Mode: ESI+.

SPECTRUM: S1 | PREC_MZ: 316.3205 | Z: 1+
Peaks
53.0365(10.4)
55.0509(28.8)
57.0685(100.0) <C4H9+>
58.0669(5.3)
60.0431(13.4)
68.0473(7.3)
70.0641(52.9)
88.0757(7.1)
102.0881(8.2)
190.9876(7.3)
252.0670(5.7)
304.0667(21.9)
ID: The ion is C19H42NO2+. Likely class: Fatty Acyls. A better scan would help confirm this. RT = 2.4 min

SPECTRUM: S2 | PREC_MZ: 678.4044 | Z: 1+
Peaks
110.0193(33.2)
128.0287(63.0)
148.0568(31.5)
193.0612(24.5)
195.1037(37.2)
211.0660(72.7) <C4H11N4O6+>
214.0756(28.8)
215.0617(35.6)
241.0414(26.6)
241.1112(36.2) <C6H17N4O6+>
319.1951(23.6)
347.1935(47.1)
362.2002(24.0)
365.2051(72.1)
366.1990(38.5)
379.2170(100.0)
403.2310(22.2)
404.2127(22.1)
434.2195(49.0)
436.2344(27.1)
452.2386(77.4)
466.2453(26.7)
ID: C32H57N5NaO9+; most likely C32H57N5O9 as [M+Na]+. No structure assigned. Another ion of the same compound would help confirm this. RT = 2.3 min

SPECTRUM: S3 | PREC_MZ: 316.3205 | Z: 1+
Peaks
55.0534(51.5) <C4H7+>
56.0504(52.5) <C3H6N+>
57.0696(46.2) <C4H9+>
67.0532(5.9) <C5H7+>
68.0473(7.9)
70.0656(100.0) <C4H8N+>
71.0700(18.3)
74.0616(16.8)
88.0720(19.5)
178.0582(5.7)
ID: [M+H]+ of C19H41NO2; a weak lead is 2-[2-hydroxyethyl(pentadecyl)amino]ethanol, CCCCCCCCCCCCCCCN(CCO)CCO or something close to it. Likely class: Organonitrogen compounds. RT = 2.4 min.
Structure candidates for C19H41NO2 [M+H]+, most likely first: 2-[2-hydroxyethyl(pentadecyl)amino]ethanol, CCCCCCCCCCCCCCCN(CCO)CCO: 0.53; none of these: 0.47

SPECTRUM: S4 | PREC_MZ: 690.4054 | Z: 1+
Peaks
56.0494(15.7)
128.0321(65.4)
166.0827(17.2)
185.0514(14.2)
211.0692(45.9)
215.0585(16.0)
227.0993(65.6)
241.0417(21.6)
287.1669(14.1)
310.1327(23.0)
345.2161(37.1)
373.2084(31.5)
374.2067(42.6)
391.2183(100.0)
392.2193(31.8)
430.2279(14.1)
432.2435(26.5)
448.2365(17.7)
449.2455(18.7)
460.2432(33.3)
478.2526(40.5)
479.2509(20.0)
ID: By mass alone: 56.0494 C3H6N+. RT = 2.4 min

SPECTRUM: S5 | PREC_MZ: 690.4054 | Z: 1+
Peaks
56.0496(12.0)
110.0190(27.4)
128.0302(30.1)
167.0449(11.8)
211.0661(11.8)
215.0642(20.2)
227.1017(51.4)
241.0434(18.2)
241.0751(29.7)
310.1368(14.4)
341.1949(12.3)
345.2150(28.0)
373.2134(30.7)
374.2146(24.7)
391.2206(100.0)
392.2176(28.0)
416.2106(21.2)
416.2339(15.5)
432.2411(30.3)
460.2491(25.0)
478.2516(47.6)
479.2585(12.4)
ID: By mass alone: 56.0496 C3H6N+. RT = 2.4 min

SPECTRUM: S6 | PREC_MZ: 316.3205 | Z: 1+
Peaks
53.0370(10.7) <C4H5+>
55.0399(21.3)
55.0528(47.1) <C4H7+>
57.0688(68.7) <C4H9+>
58.0712(46.4)
70.0651(100.0) <C4H8N+>
80.0636(9.3)
81.0670(8.2)
200.2277(9.0)
ID: [M+H]+ of C19H41NO2; a weak lead is 2-[2-hydroxyethyl(pentadecyl)amino]ethanol, CCCCCCCCCCCCCCCN(CCO)CCO or something close to it. Likely class: Organonitrogen compounds. RT = 2.4 min.
Structure candidates for C19H41NO2 [M+H]+, most likely first: 2-[2-hydroxyethyl(pentadecyl)amino]ethanol, CCCCCCCCCCCCCCCN(CCO)CCO: 0.54; none of these: 0.46

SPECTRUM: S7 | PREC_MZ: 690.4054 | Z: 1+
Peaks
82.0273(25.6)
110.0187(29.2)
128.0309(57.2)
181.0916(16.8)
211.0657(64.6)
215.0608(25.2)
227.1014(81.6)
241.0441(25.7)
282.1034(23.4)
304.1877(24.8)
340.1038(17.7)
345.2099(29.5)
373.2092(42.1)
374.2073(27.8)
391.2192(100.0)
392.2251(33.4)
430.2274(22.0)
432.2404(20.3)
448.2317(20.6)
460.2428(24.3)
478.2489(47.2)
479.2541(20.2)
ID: No annotation. RT = 2.3 min

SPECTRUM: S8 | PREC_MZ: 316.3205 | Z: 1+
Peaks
55.0522(19.6)
56.9571(7.8)
57.0698(100.0) <C4H9+>
70.0654(81.7)
71.0670(11.2)
81.0756(5.4)
105.0672(3.9)
109.0099(11.5)
116.8531(12.3)
ID: The ion is C19H42NO2+. A better scan would help confirm this. RT = 2.3 min

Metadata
Species: Antarctic bacteria
Acquired on: Agilent QTOF
This injection: treatment: lipopolysaccharide (LPS); medium: CGA
Dataset: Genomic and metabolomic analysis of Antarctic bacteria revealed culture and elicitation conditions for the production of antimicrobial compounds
